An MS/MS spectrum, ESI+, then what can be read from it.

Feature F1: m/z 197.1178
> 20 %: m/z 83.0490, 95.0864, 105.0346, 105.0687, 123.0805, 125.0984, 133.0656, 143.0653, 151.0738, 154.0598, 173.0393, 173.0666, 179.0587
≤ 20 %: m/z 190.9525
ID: Ion C11H17O3+, likely [M+H]+ of C11H16O3; structure open. Much of the strong signal is not assigned to this ion. Eluted at 3.3 min.

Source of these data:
Species: Homo sapiens
Acquired on: maXis
Preparation in this study: Stool extracted with ethanol/methanol, diluted 2x, injected in 50% MeOH. Bruker maXis Impact, C18 reversed-phase UHPLC, positive-mode LC-MS/MS.
Clinical group: vaginal birth
Treatment: antibiotic use within <1 week
Material: stool
Extract: 90% EtOH
Data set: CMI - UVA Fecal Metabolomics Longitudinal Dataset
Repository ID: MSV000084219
